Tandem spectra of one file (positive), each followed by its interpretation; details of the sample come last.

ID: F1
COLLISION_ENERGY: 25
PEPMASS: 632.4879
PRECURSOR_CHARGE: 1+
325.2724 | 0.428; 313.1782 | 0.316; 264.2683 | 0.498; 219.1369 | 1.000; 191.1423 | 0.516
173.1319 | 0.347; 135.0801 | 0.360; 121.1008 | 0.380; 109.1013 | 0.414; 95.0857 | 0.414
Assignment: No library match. No confident formula. Fragments with one fitting formula: 121.1008 C9H13+, 109.1013 C8H13+, 95.0857 C7H11+. Retention time: 6.5 min.

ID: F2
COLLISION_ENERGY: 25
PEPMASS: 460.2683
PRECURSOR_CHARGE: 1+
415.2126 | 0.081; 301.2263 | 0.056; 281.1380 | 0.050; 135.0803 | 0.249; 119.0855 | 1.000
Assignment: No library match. Tentative formulas, best first: C26H38NO6+, score 0.77. Under C26H38NO6+: peaks explained: 415.2126 C24H31O6+, 281.1380 C15H21O5+, 135.0803 C9H11O+, 119.0855 C9H11+. Retention time: 6.5 min.

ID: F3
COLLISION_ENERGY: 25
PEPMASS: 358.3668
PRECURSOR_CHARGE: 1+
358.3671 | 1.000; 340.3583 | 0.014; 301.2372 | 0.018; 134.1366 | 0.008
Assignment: Ion formula probably C22H48NO2+. Retention time: 6.5 min.

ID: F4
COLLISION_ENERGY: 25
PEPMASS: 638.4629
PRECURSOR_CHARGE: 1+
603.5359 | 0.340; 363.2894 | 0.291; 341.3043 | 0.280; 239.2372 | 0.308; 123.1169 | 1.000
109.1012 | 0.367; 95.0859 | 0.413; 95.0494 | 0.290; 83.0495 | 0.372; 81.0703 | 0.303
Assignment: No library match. No confident formula. Fragments with one fitting formula: 123.1169 C9H15+, 109.1012 C8H13+, 95.0859 C7H11+, 95.0494 C6H7O+, 83.0495 C5H7O+, 81.0703 C6H9+. Retention time: 6.5 min.

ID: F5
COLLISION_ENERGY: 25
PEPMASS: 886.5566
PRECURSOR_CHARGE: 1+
737.3163 | 0.147; 626.5212 | 0.684; 387.2886 | 1.000 C25H39O3+; 385.2731 | 0.824; 342.3074 | 0.348
342.2509 | 0.187; 341.3036 | 0.356; 184.0733 | 0.148 C5H15NO4P+; 95.0857 | 0.190 C7H11+; 81.0704 | 0.152 C6H9+
Assignment: Ion C50H81NO10P+, likely [M+H]+ of C50H80NO10P; structure open. Retention time: 6.5 min.

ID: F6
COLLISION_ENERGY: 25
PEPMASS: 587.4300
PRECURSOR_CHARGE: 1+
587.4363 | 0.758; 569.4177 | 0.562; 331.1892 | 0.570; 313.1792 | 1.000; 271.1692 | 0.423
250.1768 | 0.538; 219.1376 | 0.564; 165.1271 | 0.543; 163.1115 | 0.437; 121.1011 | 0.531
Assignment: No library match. No confident formula. Fragments with one fitting formula: 121.1011 C9H13+. Retention time: 6.5 min.

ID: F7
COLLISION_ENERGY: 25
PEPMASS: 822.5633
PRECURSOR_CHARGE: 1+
822.5612 | 0.071 C46H81NO9P+ precursor; 184.0730 | 1.000 C5H15NO4P+; 86.0968 | 0.045 C5H12N+
Assignment: Ion C46H81NO9P+, likely [M+H]+ of C46H80NO9P; structure open. Retention time: 6.5 min.

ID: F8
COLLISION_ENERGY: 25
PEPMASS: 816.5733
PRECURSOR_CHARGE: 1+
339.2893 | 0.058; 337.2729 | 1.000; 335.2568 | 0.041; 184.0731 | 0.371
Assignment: Ion formula C44H83NO10P+; adduct and structure open. Retention time: 6.5 min.

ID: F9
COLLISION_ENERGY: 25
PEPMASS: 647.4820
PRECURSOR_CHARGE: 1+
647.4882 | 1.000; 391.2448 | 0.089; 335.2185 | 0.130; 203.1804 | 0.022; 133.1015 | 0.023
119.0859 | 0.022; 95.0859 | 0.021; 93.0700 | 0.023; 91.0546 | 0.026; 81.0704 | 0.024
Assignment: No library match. Tentative formulas, best first: C34H67N2O9+, score 0.35. Fragments with one fitting formula: 133.1015 C10H13+, 119.0859 C9H11+, 95.0859 C7H11+, 93.0700 C7H9+, 91.0546 C7H7+, 81.0704 C6H9+. Retention time: 6.5 min.

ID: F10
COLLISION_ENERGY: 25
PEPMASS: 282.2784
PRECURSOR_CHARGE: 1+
282.2783 | 1.000 C18H36NO+ precursor; 265.2517 | 0.176; 247.2413 | 0.187; 149.1319 | 0.087 C11H17+; 135.1162 | 0.077 C10H15+
111.1167 | 0.134 C8H15+; 97.1014 | 0.120 C7H13+; 95.0855 | 0.109 C7H11+; 83.0858 | 0.126 C6H11+; 81.0703 | 0.083 C6H9+
Assignment: Ion formula C18H36NO+; adduct and structure open. Likely class: Fatty Acyls. Retention time: 6.5 min.

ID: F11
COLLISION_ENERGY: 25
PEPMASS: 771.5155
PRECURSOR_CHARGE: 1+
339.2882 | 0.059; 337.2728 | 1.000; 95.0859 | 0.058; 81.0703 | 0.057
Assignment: Ion formula probably C42H76O10P+. Another ion of the same compound would help confirm this. Retention time: 6.5 min.

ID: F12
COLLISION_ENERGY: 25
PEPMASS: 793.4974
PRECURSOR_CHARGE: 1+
793.4910 | 0.112; 457.2319 | 1.000 C21H39NaO7P+; 455.2151 | 0.049; 359.2546 | 0.118; 337.2725 | 0.414 C19H38NaO3+
184.0730 | 0.179 C9H12O4+•; 120.9661 | 0.175
Assignment: Ion C42H75NaO10P+, likely [M+Na]+ of C42H75O10P; structure open. Retention time: 6.5 min.

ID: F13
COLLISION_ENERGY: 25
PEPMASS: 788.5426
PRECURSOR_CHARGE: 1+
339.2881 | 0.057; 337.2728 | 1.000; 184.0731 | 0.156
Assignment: Ion formula C42H79NO10P+; adduct and structure open. A better scan would help confirm this. Retention time: 6.5 min.

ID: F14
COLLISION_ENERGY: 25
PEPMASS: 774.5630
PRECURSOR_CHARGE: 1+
774.5652 | 0.120 C42H81NO9P+ precursor; 591.4368 | 0.064; 184.0730 | 1.000 C5H15NO4P+; 86.0968 | 0.047 C5H12N+
Assignment: Ion C42H81NO9P+, likely [M+H]+ of C42H80NO9P; structure open. Retention time: 6.5 min.

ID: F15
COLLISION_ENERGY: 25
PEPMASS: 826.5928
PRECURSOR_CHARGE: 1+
826.5864 | 0.080; 185.0769 | 0.048; 184.0730 | 1.000 C5H15NO4P+
Assignment: Likely the lipid PC 38:4;O (C46H84NO9P, [M+H]+). Retention time: 6.6 min.

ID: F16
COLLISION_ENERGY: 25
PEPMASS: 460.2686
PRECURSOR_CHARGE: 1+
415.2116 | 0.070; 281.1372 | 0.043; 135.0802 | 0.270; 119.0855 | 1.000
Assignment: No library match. Tentative formulas, best first: C26H38NO6+, score 0.85. Under C26H38NO6+: fragment formulas: 415.2116 C24H31O6+, 135.0802 C9H11O+, 119.0855 C9H11+. Retention time: 6.6 min.

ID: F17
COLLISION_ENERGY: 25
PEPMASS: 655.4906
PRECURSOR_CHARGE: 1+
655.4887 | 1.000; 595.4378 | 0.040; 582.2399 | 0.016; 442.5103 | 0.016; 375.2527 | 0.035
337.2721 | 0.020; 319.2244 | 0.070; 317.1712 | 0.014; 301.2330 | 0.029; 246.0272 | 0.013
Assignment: Ion formula probably C39H68NaO6+. A better scan would help confirm this. Retention time: 6.6 min.

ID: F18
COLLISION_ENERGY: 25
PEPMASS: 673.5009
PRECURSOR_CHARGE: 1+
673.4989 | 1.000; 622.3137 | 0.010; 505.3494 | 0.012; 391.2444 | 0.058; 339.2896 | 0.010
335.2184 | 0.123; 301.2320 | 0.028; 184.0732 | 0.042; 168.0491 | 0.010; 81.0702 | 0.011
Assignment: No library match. No confident formula. Fragments with one fitting formula: 81.0702 C6H9+. Retention time: 6.6 min.

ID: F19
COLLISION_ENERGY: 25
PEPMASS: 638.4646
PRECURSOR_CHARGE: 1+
603.5329 | 0.241; 341.3041 | 0.161; 239.2357 | 0.197; 123.1168 | 1.000 C9H15+; 121.1010 | 0.212 C9H13+
109.1014 | 0.292 C8H13+; 95.0858 | 0.399 C7H11+; 95.0493 | 0.196 C6H7O+; 83.0496 | 0.314 C5H7O+; 81.0702 | 0.226 C6H9+
Assignment: Ion C36H64NO8+, likely [M+NH4]+ of C36H60O8; structure open. A better scan would help confirm this. Retention time: 6.6 min.

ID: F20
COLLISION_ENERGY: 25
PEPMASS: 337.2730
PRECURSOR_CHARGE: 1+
337.2729 | 1.000 C21H37O3+ precursor; 133.1008 | 0.068 C10H13+; 123.1165 | 0.079 C9H15+; 109.1012 | 0.148 C8H13+; 97.1014 | 0.080 C7H13+
95.0858 | 0.248 C7H11+; 93.0700 | 0.062 C7H9+; 83.0860 | 0.140 C6H11+; 81.0703 | 0.250 C6H9+; 79.0545 | 0.063 C6H7+
Assignment: Ion C21H37O3+, likely [M+H-H2O]+ of C21H38O4; structure open. Retention time: 6.6 min.

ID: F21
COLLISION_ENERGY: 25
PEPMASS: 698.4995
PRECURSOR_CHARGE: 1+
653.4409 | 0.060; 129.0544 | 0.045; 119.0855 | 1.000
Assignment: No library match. Tentative formulas, best first: C42H68NO7+, score 0.44. Fragments with one fitting formula: 119.0855 C9H11+. Retention time: 6.6 min.

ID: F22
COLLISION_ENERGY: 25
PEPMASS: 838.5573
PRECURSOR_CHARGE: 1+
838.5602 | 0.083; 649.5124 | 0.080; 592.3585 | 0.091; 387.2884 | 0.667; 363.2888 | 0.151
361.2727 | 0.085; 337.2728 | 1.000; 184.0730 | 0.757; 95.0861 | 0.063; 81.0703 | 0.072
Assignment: Ion formula C46H81NO10P+; adduct and structure open. Retention time: 6.7 min.

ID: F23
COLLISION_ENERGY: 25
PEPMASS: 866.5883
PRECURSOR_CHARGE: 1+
387.2884 | 0.119; 337.2729 | 0.183; 184.0730 | 1.000 C5H15NO4P+; 86.0968 | 0.061 C5H12N+
Assignment: Tentatively the lipid PC 40:6;O2 (C48H84NO10P, [M+H]+). Retention time: 6.7 min.

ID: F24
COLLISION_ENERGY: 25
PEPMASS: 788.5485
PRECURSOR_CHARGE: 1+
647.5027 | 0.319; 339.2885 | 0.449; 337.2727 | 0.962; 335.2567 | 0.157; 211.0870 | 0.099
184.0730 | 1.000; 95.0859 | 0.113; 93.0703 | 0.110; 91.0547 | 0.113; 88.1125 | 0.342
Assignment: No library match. No confident formula. Fragments with one fitting formula: 95.0859 C7H11+, 93.0703 C7H9+, 91.0547 C7H7+, 88.1125 C5H14N+. Retention time: 6.7 min.

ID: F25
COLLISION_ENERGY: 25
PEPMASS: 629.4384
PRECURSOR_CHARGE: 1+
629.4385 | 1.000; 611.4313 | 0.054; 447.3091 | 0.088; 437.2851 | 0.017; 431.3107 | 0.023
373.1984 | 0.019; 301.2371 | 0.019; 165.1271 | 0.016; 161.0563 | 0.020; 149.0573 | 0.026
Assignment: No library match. No confident formula. Neutral losses: H2O to 611.4313. Retention time: 6.7 min.

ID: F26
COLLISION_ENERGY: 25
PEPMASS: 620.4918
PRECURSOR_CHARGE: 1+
602.4814 | 0.469 C34H68NO5S+ loss of H2O; 584.4695 | 0.302 C34H66NO4S+ loss of 2 H2O; 366.2658 | 0.162; 352.2511 | 1.000 C17H38NO4S+; 348.2560 | 0.159 C18H38NO3S+
334.2403 | 0.979 C17H36NO3S+; 124.0061 | 0.189 C2H6NO3S+; 109.1012 | 0.108 C8H13+; 95.0858 | 0.056 C7H11+; 88.1125 | 0.191 C5H14N+
Assignment: Ion formula probably C34H70NO6S+. Retention time: 6.7 min.
Candidates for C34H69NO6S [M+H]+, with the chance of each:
  Sulfobacin A, CC(C)CCCCCCCCCCCC(O)CC(=O)NC(CS(=O)(=O)O)C(O)CCCCCCCCCCCC(C)C, p=30%
  CCCCCCCCCCCCCCCC(O)C(=O)NC(CS(=O)(=O)O)C(O)CCCCCCCCCCCCCC, p=18%
  something else, p=52%

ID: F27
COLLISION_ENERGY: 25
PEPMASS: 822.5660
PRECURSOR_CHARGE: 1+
822.5621 | 0.101 C46H81NO9P+ precursor; 763.4852 | 0.040; 639.4952 | 0.063 C34H72O8P+; 388.2917 | 0.046; 338.2760 | 0.070
337.2727 | 0.084; 184.0730 | 1.000 C5H15NO4P+; 86.0968 | 0.055 C5H12N+
Assignment: Ion C46H81NO9P+, likely [M+H]+ of C46H80NO9P; structure open. Retention time: 6.7 min.

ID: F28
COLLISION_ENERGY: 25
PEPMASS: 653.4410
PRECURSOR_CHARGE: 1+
119.0855 | 1.000 C9H11+
Assignment: Ion formula probably C40H61O7+. Another ion of the same compound would help confirm this. Retention time: 6.8 min.

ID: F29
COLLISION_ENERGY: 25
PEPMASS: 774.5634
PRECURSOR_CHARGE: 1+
774.5658 | 0.105 C42H81NO9P+ precursor; 184.0730 | 1.000 C5H15NO4P+
Assignment: Likely the lipid PC 34:2;O (C42H80NO9P, [M+H]+). Retention time: 6.8 min.

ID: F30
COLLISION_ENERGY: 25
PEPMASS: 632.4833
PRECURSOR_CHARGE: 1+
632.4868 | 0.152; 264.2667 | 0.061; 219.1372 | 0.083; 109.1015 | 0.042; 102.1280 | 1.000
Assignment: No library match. Tentative formulas, best first: C33H66N3O8+, score 0.47. Fragments with one fitting formula: 102.1280 C6H16N+. Retention time: 6.8 min.

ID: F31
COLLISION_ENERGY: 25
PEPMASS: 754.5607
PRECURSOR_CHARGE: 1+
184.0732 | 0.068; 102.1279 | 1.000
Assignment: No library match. Tentative formulas, best first: C46H76NO7+, score 0.79. The first would be C46H75NO7 as [M+H]+. Fragments with one fitting formula: 102.1279 C6H16N+. Retention time: 6.8 min.

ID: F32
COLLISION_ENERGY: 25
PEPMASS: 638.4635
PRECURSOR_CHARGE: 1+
603.5331 | 0.324; 341.3044 | 0.289 C21H41O3+; 125.0596 | 0.236 C7H9O2+; 123.1168 | 1.000 C9H15+; 109.1011 | 0.323 C8H13+
102.1281 | 0.892; 95.0856 | 0.397 C7H11+; 83.0858 | 0.195 C6H11+; 83.0496 | 0.325 C5H7O+; 81.0703 | 0.225 C6H9+
Assignment: Ion formula probably C36H64NO8+. A better scan would help confirm this. Retention time: 6.8 min.

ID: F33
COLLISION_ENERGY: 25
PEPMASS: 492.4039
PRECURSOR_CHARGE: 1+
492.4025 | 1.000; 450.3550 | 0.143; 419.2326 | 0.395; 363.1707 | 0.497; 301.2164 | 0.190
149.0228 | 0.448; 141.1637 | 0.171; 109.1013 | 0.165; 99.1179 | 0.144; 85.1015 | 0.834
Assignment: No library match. No confident formula. Fragments with one fitting formula: 141.1637 C10H21+, 109.1013 C8H13+, 85.1015 C6H13+. Retention time: 6.8 min.

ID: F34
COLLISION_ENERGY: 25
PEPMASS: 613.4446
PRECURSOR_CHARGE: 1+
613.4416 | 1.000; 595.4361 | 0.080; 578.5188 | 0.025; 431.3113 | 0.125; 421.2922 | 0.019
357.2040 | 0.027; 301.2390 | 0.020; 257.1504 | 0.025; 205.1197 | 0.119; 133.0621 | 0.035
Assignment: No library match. No confident formula. Neutral losses: H2O to 595.4361. Retention time: 6.8 min.

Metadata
Species: Mus musculus
Mass spectrometer: Thermo Q Exactive Plus Orbitrap
Material: liver
Treatment: 24 h fasting then N-acetylcysteine
Method: positive mode, reversed phase C18
Genotype: wild type
Time: 3 h NAC
Run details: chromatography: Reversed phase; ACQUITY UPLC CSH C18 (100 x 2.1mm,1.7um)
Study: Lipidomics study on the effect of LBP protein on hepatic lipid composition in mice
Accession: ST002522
